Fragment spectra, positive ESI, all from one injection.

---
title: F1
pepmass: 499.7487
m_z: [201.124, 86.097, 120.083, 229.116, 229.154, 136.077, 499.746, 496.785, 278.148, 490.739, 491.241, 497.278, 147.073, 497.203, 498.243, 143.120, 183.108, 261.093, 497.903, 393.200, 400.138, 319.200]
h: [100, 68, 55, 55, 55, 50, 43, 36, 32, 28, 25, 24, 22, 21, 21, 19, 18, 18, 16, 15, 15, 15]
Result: Small ions: 136.077 C8H10NO+, 86.097 C5H12N+. Possible markers: 136.077 (tyrosine immonium), 86.097 (leucine or isoleucine immonium). No formula scored well. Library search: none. Observed at 3.0 min.

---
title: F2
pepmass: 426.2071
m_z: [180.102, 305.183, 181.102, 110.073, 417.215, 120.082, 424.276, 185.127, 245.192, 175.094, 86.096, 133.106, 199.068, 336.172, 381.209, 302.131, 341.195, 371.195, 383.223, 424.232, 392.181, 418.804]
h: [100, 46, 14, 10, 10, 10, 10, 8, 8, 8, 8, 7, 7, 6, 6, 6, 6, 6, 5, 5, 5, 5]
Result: Small ions: 120.082 C8H10N+, 86.096 C5H12N+. No formula scored well. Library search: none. Observed at 3.1 min.

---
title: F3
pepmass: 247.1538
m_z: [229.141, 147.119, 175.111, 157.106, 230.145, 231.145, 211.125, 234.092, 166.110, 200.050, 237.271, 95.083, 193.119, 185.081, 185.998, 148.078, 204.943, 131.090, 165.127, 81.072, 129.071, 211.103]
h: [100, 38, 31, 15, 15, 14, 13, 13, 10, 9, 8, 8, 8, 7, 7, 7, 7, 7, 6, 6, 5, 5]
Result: Composition C12H23O5+; not identified further. This scan alone may not settle the call. Observed at 3.0 min.

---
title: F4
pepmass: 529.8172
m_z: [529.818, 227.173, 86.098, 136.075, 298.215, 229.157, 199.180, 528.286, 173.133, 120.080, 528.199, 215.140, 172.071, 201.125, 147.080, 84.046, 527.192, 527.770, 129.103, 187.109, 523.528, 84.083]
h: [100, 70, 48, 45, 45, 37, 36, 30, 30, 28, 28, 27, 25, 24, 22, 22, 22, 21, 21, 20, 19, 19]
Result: Small ions: 173.133 C13H17+, 172.071 C6H10N3O3+, 84.046 C4H6NO+. Possible markers: 84.046 (glutamate or glutamine fragment). No formula scored well. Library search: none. Observed at 2.9 min.

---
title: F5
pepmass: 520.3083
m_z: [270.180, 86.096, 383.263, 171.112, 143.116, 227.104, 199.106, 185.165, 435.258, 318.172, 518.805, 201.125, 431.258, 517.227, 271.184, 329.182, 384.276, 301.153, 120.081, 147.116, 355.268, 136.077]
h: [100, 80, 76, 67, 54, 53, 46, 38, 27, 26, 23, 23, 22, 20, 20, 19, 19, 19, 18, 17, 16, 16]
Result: Small ions: 120.081 C8H10N+, 86.096 C5H12N+. Possible markers: 120.081 (phenylalanine immonium), 86.096 (leucine or isoleucine immonium). No formula scored well. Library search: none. Observed at 2.9 min.

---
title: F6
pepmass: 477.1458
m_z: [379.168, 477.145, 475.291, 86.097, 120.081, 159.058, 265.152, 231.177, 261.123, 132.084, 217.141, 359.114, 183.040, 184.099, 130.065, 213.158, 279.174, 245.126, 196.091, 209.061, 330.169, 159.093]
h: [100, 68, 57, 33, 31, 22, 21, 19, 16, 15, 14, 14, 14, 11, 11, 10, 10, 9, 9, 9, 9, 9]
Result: Precursor loses H3PO4 to 379.168. Small ions: 130.065 C9H8N+, 120.081 C8H10N+, 86.097 C5H12N+. Possible markers: 120.081 (phenylalanine immonium), 86.097 (leucine or isoleucine immonium). No formula scored well. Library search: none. Observed at 3.1 min.

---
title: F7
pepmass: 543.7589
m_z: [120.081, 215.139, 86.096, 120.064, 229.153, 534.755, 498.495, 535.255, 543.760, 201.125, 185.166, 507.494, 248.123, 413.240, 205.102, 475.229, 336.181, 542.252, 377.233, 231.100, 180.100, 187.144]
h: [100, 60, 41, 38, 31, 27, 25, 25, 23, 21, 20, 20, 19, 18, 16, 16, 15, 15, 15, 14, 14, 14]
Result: Small ions: 120.081 C8H10N+, 120.064 C4H10NO3+, 86.096 C5H12N+. Possible markers: 120.081 (phenylalanine immonium), 86.096 (leucine or isoleucine immonium). No formula scored well. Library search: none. Observed at 3.0 min.

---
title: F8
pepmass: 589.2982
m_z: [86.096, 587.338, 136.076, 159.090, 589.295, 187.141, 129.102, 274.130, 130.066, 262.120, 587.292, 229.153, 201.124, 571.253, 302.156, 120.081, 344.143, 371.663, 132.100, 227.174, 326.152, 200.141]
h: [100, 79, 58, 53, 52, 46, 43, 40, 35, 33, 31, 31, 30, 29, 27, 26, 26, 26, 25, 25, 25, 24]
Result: Small ions: 130.066 C9H8N+, 120.081 C8H10N+, 86.096 C5H12N+. Possible markers: 130.066 (indole methylene), 120.081 (phenylalanine immonium), 86.096 (leucine or isoleucine immonium). No formula scored well. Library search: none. Observed at 3.0 min.

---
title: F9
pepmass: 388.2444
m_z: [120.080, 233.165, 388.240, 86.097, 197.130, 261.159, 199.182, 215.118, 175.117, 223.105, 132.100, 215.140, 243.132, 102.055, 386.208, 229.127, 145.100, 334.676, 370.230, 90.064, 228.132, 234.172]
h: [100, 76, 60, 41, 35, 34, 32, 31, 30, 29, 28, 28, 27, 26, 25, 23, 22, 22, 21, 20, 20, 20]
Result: Small ions: 102.055 C4H8NO2+, 86.097 C5H12N+. Possible markers: 86.097 (leucine or isoleucine immonium). No formula scored well. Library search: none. Observed at 3.0 min.

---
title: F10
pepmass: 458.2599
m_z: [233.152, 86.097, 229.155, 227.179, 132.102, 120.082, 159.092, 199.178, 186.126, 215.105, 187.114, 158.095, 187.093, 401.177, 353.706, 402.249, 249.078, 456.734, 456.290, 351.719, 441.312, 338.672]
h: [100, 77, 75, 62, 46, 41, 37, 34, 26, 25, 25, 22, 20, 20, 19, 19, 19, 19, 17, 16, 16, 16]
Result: Small ions: 120.082 C8H10N+, 86.097 C5H12N+. Possible markers: 120.082 (phenylalanine immonium), 86.097 (leucine or isoleucine immonium). No formula scored well. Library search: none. Observed at 2.9 min.

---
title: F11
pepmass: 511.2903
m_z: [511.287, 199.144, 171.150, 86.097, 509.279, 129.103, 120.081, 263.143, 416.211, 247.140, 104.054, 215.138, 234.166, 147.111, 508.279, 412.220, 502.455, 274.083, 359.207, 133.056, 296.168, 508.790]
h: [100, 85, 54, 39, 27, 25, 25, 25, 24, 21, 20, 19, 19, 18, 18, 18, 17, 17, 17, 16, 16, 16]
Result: Tentative composition C26H40N4NaO5+. Another ion of the same compound would help confirm this. Observed at 3.2 min.
Peak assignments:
- 86.097 = C5H12N+
- 120.081 = C8H10N+
- 129.103 = C6H13N2O+
- 171.150 = C9H19N2O+
- 511.287 = precursor

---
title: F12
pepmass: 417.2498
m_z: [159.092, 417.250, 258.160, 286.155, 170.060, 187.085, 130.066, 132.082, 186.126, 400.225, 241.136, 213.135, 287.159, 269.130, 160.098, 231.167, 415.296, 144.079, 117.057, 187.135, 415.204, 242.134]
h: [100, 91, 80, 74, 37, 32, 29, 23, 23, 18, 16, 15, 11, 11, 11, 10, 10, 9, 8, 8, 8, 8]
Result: [M+H]+ of C22H32N4O4; a weak lead is CCC(C)C(NC(=O)C(NC(=O)C(N)Cc1c[nH]c2ccccc12)C(C)C)C(=O)O or something close to it. Observed at 3.1 min.
Possible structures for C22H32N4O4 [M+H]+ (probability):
- 0.14 CC(C)CC(NC(=O)C(NC(=O)C(N)Cc1c[nH]c2ccccc12)C(C)C)C(=O)O
- 0.10 CCC(C)C(NC(=O)C(NC(=O)C(N)Cc1c[nH]c2ccccc12)C(C)C)C(=O)O
- 0.76 not listed
Peak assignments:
- 130.066 = C9H8N+
- 132.082 = C9H10N+
- 159.092 = C10H11N2+
- 170.060 = C11H8NO+
- 187.135 = C10H19O3+
- 213.135 = C9H17N4O2+
- 258.160 = C15H20N3O+
- 269.130 = C16H17N2O2+
- 286.155 = C16H20N3O2+
- 400.225 = C22H30N3O4+ loss of NH3
- 417.250 = precursor

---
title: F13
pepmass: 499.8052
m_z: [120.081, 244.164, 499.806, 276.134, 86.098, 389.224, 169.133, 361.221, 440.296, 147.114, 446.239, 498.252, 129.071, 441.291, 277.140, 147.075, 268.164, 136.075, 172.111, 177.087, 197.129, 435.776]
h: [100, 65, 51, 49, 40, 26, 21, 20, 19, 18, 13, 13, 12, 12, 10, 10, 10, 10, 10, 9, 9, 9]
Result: Small ions: 129.071 C10H9+, 120.081 C8H10N+, 86.098 C5H12N+. Possible markers: 120.081 (phenylalanine immonium), 86.098 (leucine or isoleucine immonium). No formula scored well. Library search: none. Observed at 3.3 min.

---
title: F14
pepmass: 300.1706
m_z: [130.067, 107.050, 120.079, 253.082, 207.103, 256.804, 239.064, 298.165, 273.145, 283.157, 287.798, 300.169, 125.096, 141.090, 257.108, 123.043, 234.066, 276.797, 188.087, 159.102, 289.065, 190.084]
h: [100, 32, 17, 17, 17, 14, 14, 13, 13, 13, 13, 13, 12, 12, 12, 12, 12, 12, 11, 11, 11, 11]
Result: Likely formula C17H21N3O2 ([M+H]+, ion C17H22N3O2+). Observed at 3.2 min.

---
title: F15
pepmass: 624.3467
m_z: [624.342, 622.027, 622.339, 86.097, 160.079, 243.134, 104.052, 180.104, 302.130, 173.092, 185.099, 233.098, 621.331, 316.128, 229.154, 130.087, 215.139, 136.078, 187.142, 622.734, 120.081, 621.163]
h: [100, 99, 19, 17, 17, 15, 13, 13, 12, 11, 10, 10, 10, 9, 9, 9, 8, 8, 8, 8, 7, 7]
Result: Small ions: 120.081 C8H10N+, 86.097 C5H12N+. Possible markers: 86.097 (leucine or isoleucine immonium). No formula scored well. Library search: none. Observed at 3.3 min.

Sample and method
Species: Mus musculus
MS platform: Bruker impact HD (Q-TOF)
Preparation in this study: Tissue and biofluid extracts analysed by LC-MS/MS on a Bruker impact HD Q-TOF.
This injection: time: embryonic day 17.5; treatment: poly(I:C) (maternal immune stimulation)
Title: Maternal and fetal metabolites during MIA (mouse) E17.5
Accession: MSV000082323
